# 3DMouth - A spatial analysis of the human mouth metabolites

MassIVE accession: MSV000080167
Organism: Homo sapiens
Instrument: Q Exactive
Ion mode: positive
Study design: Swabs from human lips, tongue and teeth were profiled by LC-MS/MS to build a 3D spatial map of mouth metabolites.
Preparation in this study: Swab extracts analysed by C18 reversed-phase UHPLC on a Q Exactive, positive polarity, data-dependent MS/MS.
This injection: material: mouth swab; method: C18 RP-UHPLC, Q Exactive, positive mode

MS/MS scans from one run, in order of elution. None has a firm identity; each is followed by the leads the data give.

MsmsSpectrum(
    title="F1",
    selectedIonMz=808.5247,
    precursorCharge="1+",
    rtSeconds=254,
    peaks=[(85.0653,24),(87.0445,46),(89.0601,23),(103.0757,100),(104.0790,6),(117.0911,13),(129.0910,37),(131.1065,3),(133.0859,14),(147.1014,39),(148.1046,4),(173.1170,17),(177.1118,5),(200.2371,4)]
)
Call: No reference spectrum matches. No formula scored well. Low-mass fragments fit 117.0911 C6H13O2+, 103.0757 C5H11O2+, 89.0601 C4H9O2+, 87.0445 C4H7O2+, 85.0653 C5H9O+. Possible markers: 89.0601 (polyethylene glycol unit).

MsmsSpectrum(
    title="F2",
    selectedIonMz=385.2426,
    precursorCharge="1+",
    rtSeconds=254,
    peaks=[(87.0445,7,"C4H7O2+"),(89.0602,91,"C4H9O2+"),(90.0635,5),(103.0757,100,"C5H11O2+"),(104.0790,5),(133.0859,45),(134.0891,4),(147.1014,23,"C7H15O3+"),(155.0701,4),(177.1120,9,"C8H17O4+")]
)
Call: Tentatively COCCOCCOCCOCCOCCOCCOCCOCCO (C17H36O9, [M+H]+).
Ranked candidates for C17H36O9 [M+H]+: 53% COCCOCCOCCOCCOCCOCCOCCOCCO; 47% not listed

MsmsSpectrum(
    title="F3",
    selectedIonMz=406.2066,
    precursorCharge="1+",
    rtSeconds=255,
    peaks=[(83.0496,5,"C5H7O+"),(89.0602,6,"C4H9O2+"),(103.0756,11,"C5H11O2+"),(111.0442,14,"C6H7O2+"),(129.0546,4,"C6H9O3+"),(147.1014,5,"C7H15O3+"),(155.0701,100),(156.0735,11),(173.0807,35,"C8H13O4+"),(217.1068,21,"C10H17O5+"),(261.1328,6),(345.1538,7,"C16H25O8+ (loss of C2H7NO)"),(389.1801,100,"C18H29O9+ (loss of NH3)"),(390.1835,26)]
)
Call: [M+NH4]+ of C18H28O9; a weak lead is 1,4,7,14,17-pentaoxacyclotricosane-8,13,18,23-tetrone, O=C1CCCCC(=O)OCCOC(=O)CCCCC(=O)OCCOCCO1 or something close to it.
Ranked candidates for C18H28O9 [M+NH4]+: 36% 1,4,7,14,17-pentaoxacyclotricosane-8,13,18,23-tetrone, O=C1CCCCC(=O)OCCOC(=O)CCCCC(=O)OCCOCCO1; 64% not listed

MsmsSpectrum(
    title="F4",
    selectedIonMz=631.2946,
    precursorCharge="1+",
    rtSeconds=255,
    peaks=[(80.0550,2),(87.0445,3,"C4H7O2+"),(89.0601,10,"C4H9O2+"),(102.0678,2),(117.0909,1,"C6H13O2+"),(124.0807,2),(133.0859,6),(146.0938,1),(155.0699,1),(177.1120,2,"C8H17O4+"),(221.1379,1),(310.1125,1),(342.1147,1),(631.2930,100,"precursor")]
)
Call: Best ion formula, uncertain: C28H48NaO14+. This ion alone may not settle the call.

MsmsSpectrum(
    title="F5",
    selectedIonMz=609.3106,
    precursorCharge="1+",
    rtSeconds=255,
    peaks=[(83.0496,7,"C5H7O+"),(89.0601,22,"C4H9O2+"),(111.0442,18,"C6H7O2+"),(127.0754,5,"C7H11O2+"),(133.0858,10),(137.0596,6,"C8H9O2+"),(155.0701,100),(156.0734,9),(173.0807,33,"C8H13O4+"),(199.0962,4),(217.1067,25,"C10H17O5+"),(261.1328,7,"C12H21O6+"),(389.1800,9,"C18H29O9+"),(433.2062,6,"C20H33O10+")]
)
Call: Best ion formula, uncertain: C28H49O14+.

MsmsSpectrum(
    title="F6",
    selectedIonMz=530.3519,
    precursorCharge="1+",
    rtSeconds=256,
    peaks=[(80.0550,22),(87.0446,30,"C4H7O2+"),(89.0602,100,"C4H9O2+"),(102.0679,23),(103.0757,82,"C5H11O2+"),(117.0912,9,"C6H13O2+"),(124.0808,12),(129.0910,6,"C7H13O2+"),(133.0860,54),(146.0936,6),(147.1015,23,"C7H15O3+"),(177.1121,17,"C8H17O4+"),(325.1135,7),(530.3534,6,"precursor")]
)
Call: Ion C24H52NO11+, likely [M+NH4]+ of C24H48O11; structure open.
Ranked candidates for C24H48O11 [M+NH4]+: 54% C=CCOCCOCCOCCOCCOCCOCCOCCOCCOCCOCCOC; 3% C=COCCCOCCOCCOCCOCCOCCOCCOCCOCCOCCOC; 43% not listed

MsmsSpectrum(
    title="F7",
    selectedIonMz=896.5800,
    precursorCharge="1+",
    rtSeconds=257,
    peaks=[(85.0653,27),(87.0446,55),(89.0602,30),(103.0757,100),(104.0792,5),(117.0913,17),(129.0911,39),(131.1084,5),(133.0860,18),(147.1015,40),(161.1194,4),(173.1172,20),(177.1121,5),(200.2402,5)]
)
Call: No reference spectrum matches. No formula scored well. Low-mass fragments fit 129.0911 C7H13O2+, 117.0913 C6H13O2+, 103.0757 C5H11O2+, 89.0602 C4H9O2+, 87.0446 C4H7O2+, 85.0653 C5H9O+. Possible markers: 89.0602 (polyethylene glycol unit).

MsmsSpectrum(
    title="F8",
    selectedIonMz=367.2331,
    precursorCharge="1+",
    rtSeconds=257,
    peaks=[(85.0653,19,"C5H9O+"),(87.0446,42,"C4H7O2+"),(89.0602,100,"C4H9O2+"),(129.0911,18,"C7H13O2+"),(133.0860,41),(155.0702,55),(177.1122,7,"C8H17O4+"),(205.0906,8),(233.0695,9),(251.0796,7),(260.1086,6),(277.0957,9),(321.1216,7),(365.1484,10)]
)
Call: Ion C17H35O8+, likely [M+H]+ of C17H34O8; structure open. Likely class: Organooxygen compounds.
Ranked candidates for C17H34O8 [M+H]+: 20% C=CCOCCOCCOCCOCCOCCOCCOCCO; 10% C=C(C)OCCOCCOCCOCCOCCOCCOCCO; 70% not listed

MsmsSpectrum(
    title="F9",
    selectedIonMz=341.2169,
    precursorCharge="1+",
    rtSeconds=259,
    peaks=[(89.0602,84,"C4H9O2+"),(103.0757,100,"C5H11O2+"),(133.0859,43),(147.1015,22,"C7H15O3+"),(149.0709,12),(155.0702,20),(163.0277,40),(181.0382,11),(193.0974,7),(219.0763,37),(230.0816,7),(243.0706,27),(273.0641,33),(291.0750,10)]
)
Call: [M+H]+ of C15H32O8; a weak lead is COCCOCCOCCOCCOCCOCCOCCO or something close to it.
Ranked candidates for C15H32O8 [M+H]+: 27% COCCOCCOCCOCCOCCOCCOCCO; 73% not listed

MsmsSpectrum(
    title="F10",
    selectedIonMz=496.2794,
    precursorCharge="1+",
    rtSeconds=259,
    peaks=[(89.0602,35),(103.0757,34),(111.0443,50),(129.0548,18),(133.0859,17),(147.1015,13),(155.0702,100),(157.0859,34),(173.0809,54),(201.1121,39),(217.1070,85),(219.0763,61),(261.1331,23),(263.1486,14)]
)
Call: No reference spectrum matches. No formula scored well. Low-mass fragments fit 129.0548 C6H9O3+, 111.0443 C6H7O2+, 103.0757 C5H11O2+, 89.0602 C4H9O2+. Possible markers: 89.0602 (polyethylene glycol unit).

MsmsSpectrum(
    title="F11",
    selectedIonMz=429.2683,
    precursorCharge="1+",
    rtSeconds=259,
    peaks=[(87.0446,7,"C4H7O2+"),(89.0602,100,"C4H9O2+"),(90.0635,5),(103.0757,100,"C5H11O2+ (*CCOCCOC)"),(104.0790,6),(111.0443,5,"C6H7O2+"),(133.0859,51),(147.1015,24,"C7H15O3+ (*CCOCCOCCOC)"),(149.0709,5),(155.0702,28),(177.1119,10,"C8H17O4+"),(214.0853,9),(236.0803,87),(273.0642,8)]
)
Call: [M+H]+ of C19H40O10, probably nonaethylene glycol monomethyl ether, COCCOCCOCCOCCOCCOCCOCCOCCOCCO.
Ranked candidates for C19H40O10 [M+H]+: 73% nonaethylene glycol monomethyl ether, COCCOCCOCCOCCOCCOCCOCCOCCOCCO; 27% not listed

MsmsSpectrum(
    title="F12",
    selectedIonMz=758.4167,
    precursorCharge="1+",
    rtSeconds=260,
    peaks=[(83.0497,5,"C5H7O+"),(89.0602,25,"C4H9O2+"),(111.0443,17,"C6H7O2+"),(133.0859,12),(137.0596,9,"C8H9O2+"),(155.0701,100),(156.0734,9),(173.0807,40,"C8H13O4+"),(199.0963,6,"C10H15O4+"),(217.1068,28,"C10H17O5+"),(261.1329,13,"C12H21O6+"),(389.1801,10,"C18H29O9+"),(433.2065,8,"C20H33O10+"),(477.2322,7,"C22H37O11+")]
)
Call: Best ion formula, uncertain: C34H64NO17+.

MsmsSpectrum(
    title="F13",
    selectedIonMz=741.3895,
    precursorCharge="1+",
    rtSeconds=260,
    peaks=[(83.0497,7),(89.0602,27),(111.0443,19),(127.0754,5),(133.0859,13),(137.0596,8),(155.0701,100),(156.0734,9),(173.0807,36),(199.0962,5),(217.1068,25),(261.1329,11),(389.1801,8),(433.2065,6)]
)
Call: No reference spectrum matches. Candidate ion formulas, none certain: C34H61O17+, score 0.76. Top candidate: [M+H]+ of C34H60O17. If C34H61O17+: main product ions: 433.2065 C20H33O10+, 389.1801 C18H29O9+, 261.1329 C12H21O6+, 217.1068 C10H17O5+, 199.0962 C10H15O4+, 173.0807 C8H13O4+, 137.0596 C8H9O2+, 127.0754 C7H11O2+, 111.0443 C6H7O2+, 89.0602 C4H9O2+, 83.0497 C5H7O+.

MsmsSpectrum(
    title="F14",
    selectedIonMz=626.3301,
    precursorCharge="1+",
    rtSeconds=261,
    peaks=[(80.0550,18),(87.0445,28,"C4H7O2+"),(89.0602,100),(102.0679,19),(103.0757,29,"C5H11O2+"),(111.0442,10,"C6H7O2+"),(124.0808,12),(133.0859,59),(147.1014,10,"C7H15O3+"),(155.0701,60),(173.0807,30,"C8H13O4+"),(177.1120,18),(217.1067,21,"C10H17O5+"),(609.3110,13)]
)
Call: Best ion formula, uncertain: C31H44N7O7+. This spectrum alone may not be enough to confirm it.

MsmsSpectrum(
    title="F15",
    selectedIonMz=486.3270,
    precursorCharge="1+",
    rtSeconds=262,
    peaks=[(87.0446,15,"C4H7O2+"),(89.0602,31,"C4H9O2+"),(99.0445,8,"C5H7O2+"),(103.0757,100,"C5H11O2+"),(117.0926,7),(123.0934,8),(129.0911,15,"C7H13O2+"),(133.0860,17),(147.1015,28,"C7H15O3+"),(149.0729,9),(155.0702,15),(193.1002,6),(206.0867,7),(486.3275,11,"precursor")]
)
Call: Tentatively C=CCOCCOCCOCCOCCOCCOCCOCCOCCOCCOC (C22H44O10, [M+NH4]+). A better scan would help confirm this.
Ranked candidates for C22H44O10 [M+NH4]+: 56% C=CCOCCOCCOCCOCCOCCOCCOCCOCCOCCOC; 44% not listed

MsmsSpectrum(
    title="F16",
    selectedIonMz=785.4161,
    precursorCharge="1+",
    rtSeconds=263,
    peaks=[(83.0496,7,"C5H7O+"),(89.0602,27,"C4H9O2+"),(111.0443,20,"C6H7O2+"),(127.0754,5,"C7H11O2+"),(133.0859,11),(137.0596,9,"C8H9O2+"),(155.0701,100),(156.0734,9),(173.0807,35,"C8H13O4+"),(199.0963,5,"C10H15O4+"),(217.1068,24,"C10H17O5+"),(261.1329,11,"C12H21O6+"),(389.1800,7,"C18H29O9+"),(433.2065,6,"C20H33O10+")]
)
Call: Best ion formula, uncertain: C36H65O18+. This ion alone may not settle the call.

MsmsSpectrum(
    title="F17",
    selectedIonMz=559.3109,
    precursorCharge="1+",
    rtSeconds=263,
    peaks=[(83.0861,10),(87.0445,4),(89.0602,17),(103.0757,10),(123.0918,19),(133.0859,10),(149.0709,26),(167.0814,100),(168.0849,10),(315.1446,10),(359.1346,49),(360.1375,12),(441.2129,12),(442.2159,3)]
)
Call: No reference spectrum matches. No formula scored well. Low-mass fragments fit 123.0918 C7H11N2+, 103.0757 C5H11O2+, 89.0602 C4H9O2+, 83.0861 C6H11+. Possible markers: 89.0602 (polyethylene glycol unit).

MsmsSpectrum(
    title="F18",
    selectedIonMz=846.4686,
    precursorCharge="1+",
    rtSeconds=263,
    peaks=[(83.0497,6,"C5H7O+"),(89.0602,29,"C4H9O2+"),(111.0443,18,"C6H7O2+"),(133.0859,15),(137.0596,9,"C8H9O2+"),(155.0701,100),(156.0734,9),(173.0807,40,"C8H13O4+"),(199.0963,7,"C10H15O4+"),(217.1068,26,"C10H17O5+"),(261.1329,15,"C12H21O6+"),(389.1800,9,"C18H29O9+"),(433.2064,8,"C20H33O10+"),(477.2326,8,"C22H37O11+")]
)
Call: Best ion formula, uncertain: C38H72NO19+.

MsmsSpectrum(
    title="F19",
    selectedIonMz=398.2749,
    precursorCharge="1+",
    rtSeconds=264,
    peaks=[(85.0653,4,"C5H9O+"),(87.0446,9,"C4H7O2+"),(89.0602,12,"C4H9O2+"),(103.0757,100,"C5H11O2+"),(104.0791,5),(111.0442,5,"C6H7O2+"),(117.0926,4),(129.0911,6,"C7H13O2+"),(133.0859,6),(147.1035,32),(148.1071,3),(149.0710,4),(155.0702,10),(398.2745,7,"precursor")]
)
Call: Tentatively C=CCOCCOCCOCCOCCOCCOCCOCCOC (C18H36O8, [M+NH4]+). A better scan would help confirm this.
Ranked candidates for C18H36O8 [M+NH4]+: 61% C=CCOCCOCCOCCOCCOCCOCCOCCOC; 39% not listed

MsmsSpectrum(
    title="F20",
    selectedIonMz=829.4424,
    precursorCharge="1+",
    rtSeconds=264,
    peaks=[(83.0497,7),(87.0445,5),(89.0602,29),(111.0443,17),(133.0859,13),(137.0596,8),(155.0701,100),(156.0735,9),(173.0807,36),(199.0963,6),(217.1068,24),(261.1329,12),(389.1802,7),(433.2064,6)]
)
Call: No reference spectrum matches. No formula scored well. Low-mass fragments fit 111.0443 C6H7O2+, 89.0602 C4H9O2+, 83.0497 C5H7O+. Possible markers: 89.0602 (polyethylene glycol unit).

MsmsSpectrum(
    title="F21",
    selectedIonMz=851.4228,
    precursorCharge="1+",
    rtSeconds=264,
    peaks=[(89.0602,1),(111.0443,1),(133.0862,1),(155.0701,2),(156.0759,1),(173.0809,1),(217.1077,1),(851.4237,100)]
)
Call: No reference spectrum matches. No formula scored well. Low-mass fragments fit 111.0443 C6H7O2+, 89.0602 C4H9O2+. Possible markers: 89.0602 (polyethylene glycol unit).

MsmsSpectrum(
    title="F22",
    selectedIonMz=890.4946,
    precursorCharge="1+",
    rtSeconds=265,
    peaks=[(89.0602,31,"C4H9O2+"),(111.0443,18,"C6H7O2+"),(133.0859,16),(137.0596,10,"C8H9O2+"),(155.0701,100),(156.0734,9),(173.0807,39,"C8H13O4+"),(181.0857,6,"C10H13O3+"),(199.0963,8,"C10H15O4+"),(217.1068,26,"C10H17O5+"),(261.1330,15,"C12H21O6+"),(389.1802,8,"C18H29O9+"),(433.2064,6,"C20H33O10+"),(477.2326,6,"C22H37O11+")]
)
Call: Best ion formula, uncertain: C40H76NO20+.

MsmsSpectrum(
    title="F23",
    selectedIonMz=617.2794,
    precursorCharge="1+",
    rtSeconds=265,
    peaks=[(83.0497,13,"C5H7O+"),(89.0602,11,"C4H9O2+"),(101.0601,9,"C5H9O2+"),(103.0757,9,"C5H11O2+"),(111.0443,66,"C6H7O2+"),(129.0547,23,"C6H9O3+"),(155.0702,100),(156.0735,10),(173.0808,54,"C8H13O4+"),(217.1069,45,"C10H17O5+"),(229.1068,18,"C11H17O5+"),(389.1802,9),(433.2064,12),(617.2784,61,"precursor")]
)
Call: Best ion formula, uncertain: C27H46NaO14+. This ion alone may not settle the call.

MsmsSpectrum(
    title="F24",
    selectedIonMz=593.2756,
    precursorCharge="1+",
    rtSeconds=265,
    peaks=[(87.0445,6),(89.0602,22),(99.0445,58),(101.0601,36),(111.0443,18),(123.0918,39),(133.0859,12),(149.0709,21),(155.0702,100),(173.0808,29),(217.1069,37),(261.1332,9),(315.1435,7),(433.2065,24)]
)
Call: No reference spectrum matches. Candidate ion formulas, none certain: C22H45N2O16+, score 0.23. Low-mass fragments fit 123.0918 C7H11N2+, 111.0443 C6H7O2+, 101.0601 C5H9O2+, 99.0445 C5H7O2+, 89.0602 C4H9O2+, 87.0445 C4H7O2+. Possible markers: 89.0602 (polyethylene glycol unit).

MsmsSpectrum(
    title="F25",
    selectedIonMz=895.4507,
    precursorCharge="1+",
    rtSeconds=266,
    peaks=[(87.0454,1),(89.0602,2,"C4H9O2+"),(133.0877,1),(155.0702,2),(156.0760,1),(173.0807,1,"C8H13O4+"),(217.1099,1),(895.4498,100,"precursor")]
)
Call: Best ion formula, uncertain: C40H72NaO20+. This ion alone may not settle the call.

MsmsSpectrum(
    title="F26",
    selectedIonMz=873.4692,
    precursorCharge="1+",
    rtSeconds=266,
    peaks=[(83.0497,7,"C5H7O+"),(87.0446,6,"C4H7O2+"),(89.0602,33,"C4H9O2+"),(111.0443,17,"C6H7O2+"),(133.0859,17),(137.0597,8,"C8H9O2+"),(155.0702,100),(156.0735,9),(173.0808,39,"C8H13O4+"),(199.0964,7,"C10H15O4+"),(217.1069,26,"C10H17O5+"),(261.1329,14,"C12H21O6+"),(389.1803,9,"C18H29O9+"),(433.2066,6,"C20H33O10+")]
)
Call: Best ion formula, uncertain: C40H73O20+. This ion alone may not settle the call.

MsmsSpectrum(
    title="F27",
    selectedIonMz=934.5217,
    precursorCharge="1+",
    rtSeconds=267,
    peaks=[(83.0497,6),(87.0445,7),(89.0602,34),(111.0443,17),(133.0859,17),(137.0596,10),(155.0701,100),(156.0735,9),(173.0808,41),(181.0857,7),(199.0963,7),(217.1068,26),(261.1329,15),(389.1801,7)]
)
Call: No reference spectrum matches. No formula scored well. Low-mass fragments fit 111.0443 C6H7O2+, 89.0602 C4H9O2+, 87.0445 C4H7O2+, 83.0497 C5H7O+. Possible markers: 89.0602 (polyethylene glycol unit).

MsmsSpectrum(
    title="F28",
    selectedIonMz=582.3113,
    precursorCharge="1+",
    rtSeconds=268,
    peaks=[(89.0602,12,"C4H9O2+"),(111.0442,14,"C6H7O2+"),(133.0859,6),(137.0597,5,"C8H9O2+"),(155.0701,100),(156.0735,10),(173.0807,34,"C8H13O4+"),(217.1068,29,"C10H17O5+"),(261.1329,18,"C12H21O6+"),(389.1801,13,"C18H29O9+"),(433.2063,20,"C20H33O10+"),(434.2101,6),(477.2326,33,"C22H37O11+"),(478.2360,12)]
)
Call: Best ion formula, uncertain: C26H48NO13+.

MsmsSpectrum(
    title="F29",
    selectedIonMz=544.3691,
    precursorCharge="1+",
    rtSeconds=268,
    peaks=[(87.0445,12,"C4H7O2+"),(89.0602,83,"C4H9O2+"),(90.0635,4),(103.0757,100,"C5H11O2+"),(104.0790,5),(133.0859,57),(134.0892,4),(147.1014,46,"C7H15O3+"),(148.1049,4),(155.0701,12),(173.0810,3),(177.1120,14,"C8H17O4+"),(253.1642,3)]
)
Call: Ion C25H54NO11+, likely [M+NH4]+ of C25H50O11; structure open.
